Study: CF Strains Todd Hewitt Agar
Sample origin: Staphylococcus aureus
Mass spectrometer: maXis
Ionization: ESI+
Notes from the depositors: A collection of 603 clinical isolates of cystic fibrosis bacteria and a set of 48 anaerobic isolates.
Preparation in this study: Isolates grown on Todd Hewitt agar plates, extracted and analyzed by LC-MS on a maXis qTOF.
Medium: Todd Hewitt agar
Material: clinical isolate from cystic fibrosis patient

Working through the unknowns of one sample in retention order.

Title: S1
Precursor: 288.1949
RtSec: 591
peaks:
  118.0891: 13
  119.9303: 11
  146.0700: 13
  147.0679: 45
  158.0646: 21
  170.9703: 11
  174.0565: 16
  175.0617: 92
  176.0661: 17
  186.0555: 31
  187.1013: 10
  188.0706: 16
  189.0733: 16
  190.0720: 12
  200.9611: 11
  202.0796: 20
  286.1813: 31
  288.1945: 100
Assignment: Composition C18H26NO2+; not identified further.

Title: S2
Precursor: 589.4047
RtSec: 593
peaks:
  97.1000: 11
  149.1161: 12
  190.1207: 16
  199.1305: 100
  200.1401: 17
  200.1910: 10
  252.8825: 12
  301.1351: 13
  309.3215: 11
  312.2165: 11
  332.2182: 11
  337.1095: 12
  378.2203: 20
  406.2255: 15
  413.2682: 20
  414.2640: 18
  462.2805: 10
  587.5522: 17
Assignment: By mass alone: 149.1161 C7H17O3+, 97.1000 C7H13+.

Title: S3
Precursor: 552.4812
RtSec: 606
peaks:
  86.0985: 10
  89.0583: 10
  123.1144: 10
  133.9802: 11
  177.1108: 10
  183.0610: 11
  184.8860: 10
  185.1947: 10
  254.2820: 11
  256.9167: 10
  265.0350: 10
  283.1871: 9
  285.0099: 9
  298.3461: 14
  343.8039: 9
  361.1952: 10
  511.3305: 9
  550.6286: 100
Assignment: By mass alone: 89.0583 C4H9O2+.

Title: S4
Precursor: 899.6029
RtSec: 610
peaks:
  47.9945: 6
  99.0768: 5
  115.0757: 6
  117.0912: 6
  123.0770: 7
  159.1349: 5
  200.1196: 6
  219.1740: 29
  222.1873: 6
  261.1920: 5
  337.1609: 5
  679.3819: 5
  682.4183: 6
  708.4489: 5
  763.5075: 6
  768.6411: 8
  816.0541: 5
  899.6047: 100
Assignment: Best ion formula, uncertain: C56H83O9+. Another ion of the same compound would help confirm this. Estimated probability 0.74.
Assigned peaks: 899.6047 = C56H83O9+ (precursor); 763.5075 = C47H71O8+; 679.3819 = C40H55O9+; 337.1609 = C18H25O6+; 219.1740 = C15H23O+; 117.0912 = C6H13O2+; 115.0757 = C6H11O2+

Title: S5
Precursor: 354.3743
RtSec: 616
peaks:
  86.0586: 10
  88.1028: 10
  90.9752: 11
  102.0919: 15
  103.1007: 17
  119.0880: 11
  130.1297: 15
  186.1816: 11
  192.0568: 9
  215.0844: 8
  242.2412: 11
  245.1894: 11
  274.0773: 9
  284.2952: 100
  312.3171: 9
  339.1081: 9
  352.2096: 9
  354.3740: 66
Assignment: Tentatively N-undecyldodecanamide, CCCCCCCCCCCNC(=O)CCCCCCCCCCC or a related isomer (C23H47NO, [M+H]+). Estimated probability 0.51.
Assigned peaks: 354.3740 = C23H48NO+ (precursor); 284.2952 = C18H38NO+ (loss of C5H10); 102.0919 = C5H12NO+; 86.0586 = C4H8NO+

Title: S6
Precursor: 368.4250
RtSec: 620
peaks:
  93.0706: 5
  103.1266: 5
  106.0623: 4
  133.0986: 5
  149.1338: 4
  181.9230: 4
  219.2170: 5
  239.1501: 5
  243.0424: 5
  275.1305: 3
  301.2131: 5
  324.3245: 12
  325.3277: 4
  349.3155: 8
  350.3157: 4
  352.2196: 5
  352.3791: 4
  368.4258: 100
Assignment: Composition C25H54N+; not identified further. A better scan would help confirm this.

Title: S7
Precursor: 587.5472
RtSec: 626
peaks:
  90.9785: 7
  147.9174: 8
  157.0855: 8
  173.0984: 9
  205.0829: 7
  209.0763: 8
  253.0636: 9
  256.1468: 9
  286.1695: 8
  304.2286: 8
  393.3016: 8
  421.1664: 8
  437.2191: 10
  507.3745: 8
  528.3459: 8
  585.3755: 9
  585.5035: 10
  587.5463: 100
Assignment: Best ion formula, uncertain: C36H72N2NaO2+. Another ion of the same compound would help confirm this.

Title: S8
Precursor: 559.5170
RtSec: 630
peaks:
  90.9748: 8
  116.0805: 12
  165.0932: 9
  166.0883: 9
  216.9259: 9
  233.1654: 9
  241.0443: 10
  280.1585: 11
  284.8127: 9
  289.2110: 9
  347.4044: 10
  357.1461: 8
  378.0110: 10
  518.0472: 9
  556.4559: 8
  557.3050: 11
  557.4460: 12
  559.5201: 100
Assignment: Best ion formula, uncertain: C34H68N2NaO2+. Another ion of the same compound would help confirm this.

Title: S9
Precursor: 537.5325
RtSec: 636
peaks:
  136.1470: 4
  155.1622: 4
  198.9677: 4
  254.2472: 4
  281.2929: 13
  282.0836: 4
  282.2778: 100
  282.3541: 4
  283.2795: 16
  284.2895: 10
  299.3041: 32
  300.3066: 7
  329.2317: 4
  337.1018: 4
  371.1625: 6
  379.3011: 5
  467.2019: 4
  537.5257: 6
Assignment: Likely formula C34H68N2O2 ([M+H]+, ion C34H69N2O2+). A better scan would help confirm this. Estimated probability 0.77.
Chance of each structure for C34H68N2O2 [M+H]+: N-[2-(hexadecanoylamino)ethyl]hexadecanamide, CCCCCCCCCCCCCCCC(=O)NCCNC(=O)CCCCCCCCCCCCCCC 28%; 2-hexyl-N-[2-(2-hexyldecanoylamino)ethyl]decanamide, CCCCCCCCC(CCCCCC)C(=O)NCCNC(=O)C(CCCCCC)CCCCCCCC 3%; none of these 69%
Assigned peaks: 299.3041 = C18H39N2O+; 282.2778 = C18H36NO+; 281.2929 = C18H37N2+

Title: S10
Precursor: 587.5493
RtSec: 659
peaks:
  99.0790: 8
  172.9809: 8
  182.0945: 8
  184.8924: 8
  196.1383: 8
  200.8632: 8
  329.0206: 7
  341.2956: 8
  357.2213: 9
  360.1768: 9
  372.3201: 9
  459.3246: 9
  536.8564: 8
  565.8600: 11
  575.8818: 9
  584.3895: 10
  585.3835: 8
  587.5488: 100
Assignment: Best ion formula, uncertain: C36H72N2NaO2+. Another ion of the same compound would help confirm this.

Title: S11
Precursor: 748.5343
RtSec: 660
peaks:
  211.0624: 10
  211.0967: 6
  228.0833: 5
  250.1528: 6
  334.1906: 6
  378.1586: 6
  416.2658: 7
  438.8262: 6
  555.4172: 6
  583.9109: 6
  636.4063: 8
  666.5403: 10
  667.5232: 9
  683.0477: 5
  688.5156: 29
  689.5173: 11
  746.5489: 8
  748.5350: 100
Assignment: Best ion formula, uncertain: C41H75NNaO9+. Another ion of the same compound would help confirm this. Estimated probability 0.69.
Assigned peaks: 748.5350 = C41H75NNaO9+ (precursor); 636.4063 = C33H59NNaO9+; 555.4172 = C30H60NaO7+; 416.2658 = C21H38NO7+; 228.0833 = C8H15NNaO5+; 211.0967 = C11H15O4+

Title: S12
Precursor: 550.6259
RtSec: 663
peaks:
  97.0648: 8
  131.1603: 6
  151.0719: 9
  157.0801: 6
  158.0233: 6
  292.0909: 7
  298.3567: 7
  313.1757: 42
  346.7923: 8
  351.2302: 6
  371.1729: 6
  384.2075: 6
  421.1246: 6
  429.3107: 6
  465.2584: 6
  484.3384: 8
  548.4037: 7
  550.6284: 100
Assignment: Best ion formula, uncertain: C38H80N+. A better scan would help confirm this.

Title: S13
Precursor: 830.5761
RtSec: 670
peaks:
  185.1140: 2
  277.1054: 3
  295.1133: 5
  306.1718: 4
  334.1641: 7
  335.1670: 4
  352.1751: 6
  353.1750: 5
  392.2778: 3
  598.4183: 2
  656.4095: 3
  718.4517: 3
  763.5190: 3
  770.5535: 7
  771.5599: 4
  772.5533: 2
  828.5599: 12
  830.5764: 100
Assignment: Mass differences fit C2H4O2 to 770.5535.

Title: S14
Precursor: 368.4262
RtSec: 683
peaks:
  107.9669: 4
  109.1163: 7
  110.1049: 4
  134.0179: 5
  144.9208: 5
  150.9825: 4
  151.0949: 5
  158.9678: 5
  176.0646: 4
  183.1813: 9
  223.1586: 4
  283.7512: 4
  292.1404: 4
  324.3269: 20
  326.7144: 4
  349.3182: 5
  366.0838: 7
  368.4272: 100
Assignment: Best ion formula, uncertain: C25H54N+. A better scan would help confirm this.

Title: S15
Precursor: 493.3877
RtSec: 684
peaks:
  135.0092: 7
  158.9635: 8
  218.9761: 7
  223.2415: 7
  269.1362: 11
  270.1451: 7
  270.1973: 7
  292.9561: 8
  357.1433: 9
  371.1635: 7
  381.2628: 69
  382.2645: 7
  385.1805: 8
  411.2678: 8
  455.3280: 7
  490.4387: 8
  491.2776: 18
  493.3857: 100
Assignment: Best ion formula, uncertain: C28H54NaO5+. A better scan would help confirm this.

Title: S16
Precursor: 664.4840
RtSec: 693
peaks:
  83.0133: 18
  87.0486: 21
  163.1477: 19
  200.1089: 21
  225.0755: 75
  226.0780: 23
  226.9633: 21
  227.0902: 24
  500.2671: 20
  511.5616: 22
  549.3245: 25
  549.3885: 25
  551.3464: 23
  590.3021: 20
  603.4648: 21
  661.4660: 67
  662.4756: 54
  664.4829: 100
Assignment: By mass alone: 163.1477 C12H19+, 83.0133 C4H3O2+.

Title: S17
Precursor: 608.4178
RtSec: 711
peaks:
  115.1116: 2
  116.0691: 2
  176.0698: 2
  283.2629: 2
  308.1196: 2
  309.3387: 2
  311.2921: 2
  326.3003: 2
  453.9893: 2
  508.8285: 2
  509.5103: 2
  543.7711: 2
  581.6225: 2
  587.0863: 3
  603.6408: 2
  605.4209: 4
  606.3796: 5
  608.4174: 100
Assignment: Best ion formula, uncertain: C36H60NNaO3P+. Another ion of the same compound would help confirm this.

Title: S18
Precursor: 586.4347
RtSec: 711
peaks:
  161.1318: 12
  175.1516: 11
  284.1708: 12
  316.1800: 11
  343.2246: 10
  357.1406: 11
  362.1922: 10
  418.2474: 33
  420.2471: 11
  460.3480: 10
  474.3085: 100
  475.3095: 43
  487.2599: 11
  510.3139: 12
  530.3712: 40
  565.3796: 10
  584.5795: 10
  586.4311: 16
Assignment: Likely formula C36H60NO3P ([M+H]+, ion C36H61NO3P+). Likely class: Benzene and substituted derivatives. A better scan would help confirm this. Estimated probability 0.74.
Assigned peaks: 586.4311 = C36H61NO3P+ (precursor); 530.3712 = C32H53NO3P+ (loss of C4H8); 474.3085 = C28H45NO3P+; 418.2474 = C24H37NO3P+; 161.1318 = C12H17+

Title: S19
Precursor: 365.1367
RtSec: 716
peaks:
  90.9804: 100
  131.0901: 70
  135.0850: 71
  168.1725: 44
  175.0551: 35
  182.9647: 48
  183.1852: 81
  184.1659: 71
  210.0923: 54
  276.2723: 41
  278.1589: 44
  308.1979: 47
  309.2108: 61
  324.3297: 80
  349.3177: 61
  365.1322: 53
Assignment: Best ion formula, uncertain: C20H22NaO5+. A better scan would help confirm this. Much of the strong signal is not assigned to this ion.

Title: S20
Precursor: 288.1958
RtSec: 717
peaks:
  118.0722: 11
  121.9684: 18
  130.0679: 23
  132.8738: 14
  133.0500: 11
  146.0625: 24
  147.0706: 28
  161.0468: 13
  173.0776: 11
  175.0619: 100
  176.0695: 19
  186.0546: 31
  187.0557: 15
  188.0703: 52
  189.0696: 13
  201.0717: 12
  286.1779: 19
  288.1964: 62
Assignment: Composition C18H26NO2+; not identified further.

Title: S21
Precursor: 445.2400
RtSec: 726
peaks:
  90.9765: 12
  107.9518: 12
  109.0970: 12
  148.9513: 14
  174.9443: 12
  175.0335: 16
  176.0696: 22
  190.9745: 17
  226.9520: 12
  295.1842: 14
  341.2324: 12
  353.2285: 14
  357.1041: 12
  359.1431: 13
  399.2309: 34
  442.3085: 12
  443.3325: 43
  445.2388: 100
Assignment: Mass differences fit CH2O2 to 399.2309.

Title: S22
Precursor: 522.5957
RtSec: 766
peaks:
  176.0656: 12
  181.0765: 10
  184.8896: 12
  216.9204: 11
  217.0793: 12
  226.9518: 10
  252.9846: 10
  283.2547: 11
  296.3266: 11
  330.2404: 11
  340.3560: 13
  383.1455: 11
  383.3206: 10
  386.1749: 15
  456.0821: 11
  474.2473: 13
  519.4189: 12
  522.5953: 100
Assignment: Best ion formula, uncertain: C36H76N+. A better scan would help confirm this. Much of the strong signal is not assigned to this ion.

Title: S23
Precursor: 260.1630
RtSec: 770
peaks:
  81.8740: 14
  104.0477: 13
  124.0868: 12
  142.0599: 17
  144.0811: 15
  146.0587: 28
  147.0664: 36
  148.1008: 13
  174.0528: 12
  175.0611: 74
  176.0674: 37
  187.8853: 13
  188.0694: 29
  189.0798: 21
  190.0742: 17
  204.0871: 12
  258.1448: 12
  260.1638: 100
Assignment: Likely formula C16H21NO2 ([M+H]+, ion C16H22NO2+).

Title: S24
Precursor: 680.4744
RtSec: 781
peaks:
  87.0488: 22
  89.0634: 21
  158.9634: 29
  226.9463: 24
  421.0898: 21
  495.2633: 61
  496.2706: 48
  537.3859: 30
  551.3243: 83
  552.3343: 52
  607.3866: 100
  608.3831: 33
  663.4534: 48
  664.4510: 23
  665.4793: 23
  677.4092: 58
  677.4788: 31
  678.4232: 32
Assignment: Best ion formula, uncertain: C42H67NO4P+. A better scan would help confirm this. Estimated probability 0.69.
Assigned peaks: 664.4510 = C41H63NO4P+ (loss of CH4); 663.4534 = C42H64O4P+ (loss of NH3); 608.3831 = C37H55NO4P+ (loss of C5H12); 607.3866 = C38H56O4P+ (loss of C4H11N); 551.3243 = C34H48O4P+; 495.2633 = C30H40O4P+

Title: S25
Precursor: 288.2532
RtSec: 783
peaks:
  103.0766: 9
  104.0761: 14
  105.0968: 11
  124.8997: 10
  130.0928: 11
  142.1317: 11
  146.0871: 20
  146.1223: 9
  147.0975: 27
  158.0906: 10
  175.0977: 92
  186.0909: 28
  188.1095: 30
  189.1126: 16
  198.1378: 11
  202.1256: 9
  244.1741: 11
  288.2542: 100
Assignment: Best ion formula, uncertain: C16H34NO3+. Much of the strong signal is not assigned to this ion.
